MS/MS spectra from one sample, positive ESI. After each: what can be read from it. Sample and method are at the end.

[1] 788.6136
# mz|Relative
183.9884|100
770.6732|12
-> Best ion formula, uncertain: C44H87NO8P+. This scan alone may not settle the call. Elutes at 22.1 min.

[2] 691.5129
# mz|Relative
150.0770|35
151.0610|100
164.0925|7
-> Fragments with one fitting formula: 164.0925 C7H10N5+, 151.0610 C6H7N4O+, 150.0770 C6H8N5+. No confident formula. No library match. Elutes at 21.8 min.

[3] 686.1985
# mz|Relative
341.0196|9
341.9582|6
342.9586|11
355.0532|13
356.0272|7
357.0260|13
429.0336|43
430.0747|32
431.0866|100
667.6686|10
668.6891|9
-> Likely siloxane background ion. This scan alone may not settle the call. Elutes at 22.2 min.

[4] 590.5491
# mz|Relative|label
96.0803|5|C6H10N+
133.1009|4|C10H13+
147.1166|5|C11H15+
286.2734|19|C17H36NO2+
287.2728|17|C21H35+
304.2990|100|C21H38N+
322.3095|15|C21H40NO+
352.3206|4|C22H42NO2+
382.3309|5|C23H44NO3+
572.5392|5|C38H70NO2+ (loss of H2O)
590.5476|6|precursor
-> Probably Cer 38:3;O2, C38H71NO3, as [M+H]+. Elutes at 22.3 min.

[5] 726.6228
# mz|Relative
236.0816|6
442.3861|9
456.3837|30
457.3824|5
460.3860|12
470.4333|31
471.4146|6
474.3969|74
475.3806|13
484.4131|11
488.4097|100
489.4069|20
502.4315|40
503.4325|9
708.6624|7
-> Ion formula C43H84NO7+; adduct and structure open. This scan alone may not settle the call. Elutes at 22.0 min.

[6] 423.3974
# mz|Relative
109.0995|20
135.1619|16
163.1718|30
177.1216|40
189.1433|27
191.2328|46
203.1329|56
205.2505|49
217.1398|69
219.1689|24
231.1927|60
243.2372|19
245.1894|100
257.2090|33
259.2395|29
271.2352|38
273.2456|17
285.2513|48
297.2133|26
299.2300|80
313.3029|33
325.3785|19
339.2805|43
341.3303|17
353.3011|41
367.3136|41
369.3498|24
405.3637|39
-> Best ion formula, uncertain: C31H51+. This scan alone may not settle the call. Much of the strong signal is not assigned to this ion. Elutes at 22.1 min.

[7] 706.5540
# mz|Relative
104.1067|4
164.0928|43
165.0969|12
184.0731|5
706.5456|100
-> Fragments with one fitting formula: 164.0928 C7H10N5+, 104.1067 C5H14NO+. No confident formula. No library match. Elutes at 22.3 min.

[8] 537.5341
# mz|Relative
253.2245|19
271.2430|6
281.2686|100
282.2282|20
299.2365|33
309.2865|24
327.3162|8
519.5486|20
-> Ion formula C34H69N2O2+; adduct and structure open. This scan alone may not settle the call. Elutes at 21.8 min.

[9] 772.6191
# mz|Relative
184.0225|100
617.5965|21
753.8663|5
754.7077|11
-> Best ion formula, uncertain: C44H87NO7P+. Elutes at 22.1 min.

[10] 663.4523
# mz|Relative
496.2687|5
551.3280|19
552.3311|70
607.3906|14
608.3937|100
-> C42H64O4P+; most likely C42H63O4P as [M+H]+. No structure assigned. Elutes at 22.1 min.

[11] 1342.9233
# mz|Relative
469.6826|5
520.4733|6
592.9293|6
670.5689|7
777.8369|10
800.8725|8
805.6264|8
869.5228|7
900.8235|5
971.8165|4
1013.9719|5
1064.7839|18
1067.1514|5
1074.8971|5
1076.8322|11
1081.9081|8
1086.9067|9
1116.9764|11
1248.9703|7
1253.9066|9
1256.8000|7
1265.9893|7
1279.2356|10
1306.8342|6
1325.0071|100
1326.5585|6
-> Ion formula C84H130NO8P2+; adduct and structure open. This ion alone may not settle the call. Much of the strong signal is not assigned to this ion. Elutes at 21.8 min.

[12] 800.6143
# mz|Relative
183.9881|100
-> Best ion formula, uncertain: C45H87NO8P+. This scan alone may not settle the call. Elutes at 21.8 min.

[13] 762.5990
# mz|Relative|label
183.9635|100|C2H3NO7P+
743.6761|5|
744.6858|15|
-> A weak lead: PC 34:0, C42H84NO8P, [M+H]+. This scan alone may not settle the call. Elutes at 21.9 min.

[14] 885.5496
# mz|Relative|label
547.2324|100|C33H31N4O4+
579.2585|15|C34H35N4O5+
606.2462|37|C35H34N4O6+•
607.2539|90|C35H35N4O6+
857.5555|10|C54H73N4O5+ (loss of CO)
885.5502|10|precursor
-> [M+H]+ of C55H72N4O6; a weak lead is Pheophytin-b, C=Cc1c(C)c2cc3nc(c4c5[nH]c(cc6nc(cc1[nH]2)C(C=O)=C6CC)c(C)c5C(=O)C4C(=O)OC)C(CCC(=O)OCC=C(C)CCCC(C)CCCC(C)CCCC(C)C)C3C or something close to it. Class: Tetrapyrroles and derivatives. Elutes at 22.1 min.
Chance of each structure for C55H72N4O6 [M+H]+: Pheophytin-b, C=Cc1c(C)c2cc3nc(c4c5[nH]c(cc6nc(cc1[nH]2)C(C=O)=C6CC)c(C)c5C(=O)C4C(=O)OC)C(CCC(=O)OCC=C(C)CCCC(C)CCCC(C)CCCC(C)C)C3C 67% | other 33%

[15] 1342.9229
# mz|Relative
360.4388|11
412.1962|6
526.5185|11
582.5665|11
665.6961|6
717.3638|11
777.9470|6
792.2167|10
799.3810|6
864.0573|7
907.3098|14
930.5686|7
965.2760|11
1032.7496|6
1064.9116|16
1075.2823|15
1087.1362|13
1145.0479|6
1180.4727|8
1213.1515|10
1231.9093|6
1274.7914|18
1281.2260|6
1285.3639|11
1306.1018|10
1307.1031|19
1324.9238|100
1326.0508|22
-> Best ion formula, uncertain: C84H130NO8P2+. This ion alone may not settle the call. Elutes at 22.2 min.

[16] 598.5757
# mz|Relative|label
280.2991|22|C19H38N+
298.3098|30|C19H40NO+
300.2889|12|C18H38NO2+
562.5549|11|C37H72NO2+ (loss of 2 H2O)
580.5648|100|C37H74NO3+ (loss of H2O)
-> A weak lead: Cer 37:0;O3, C37H75NO4, [M+H]+. Elutes at 21.9 min.

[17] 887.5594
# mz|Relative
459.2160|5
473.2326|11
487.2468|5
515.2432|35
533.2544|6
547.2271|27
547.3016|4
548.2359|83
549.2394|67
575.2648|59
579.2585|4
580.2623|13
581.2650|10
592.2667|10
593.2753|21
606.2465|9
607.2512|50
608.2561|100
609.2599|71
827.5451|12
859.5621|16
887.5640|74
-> Best ion formula, uncertain: C55H73N4O6+. What was isolated is the M+2 isotope of that ion. Elutes at 22.2 min.

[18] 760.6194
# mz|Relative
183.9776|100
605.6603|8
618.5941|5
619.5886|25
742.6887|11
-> Best ion formula, uncertain: C43H87NO7P+. This scan alone may not settle the call. Elutes at 22.3 min.

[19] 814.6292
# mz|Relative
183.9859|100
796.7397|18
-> Best ion formula, uncertain: C46H89NO8P+. This scan alone may not settle the call. Elutes at 22.2 min.

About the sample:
Source given for the study: soil microbial community
MS platform: LTQ Orbitrap Velos Pro
Time: 0 min after wet-up
Treatment: dry soil, no rewetting
Material: arid grassland soil
Method: LC-MS/MS positive mode, reversed-phase lipidomics
Data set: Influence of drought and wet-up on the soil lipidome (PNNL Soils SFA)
Keywords: soil lipidomics, drought, wet-up
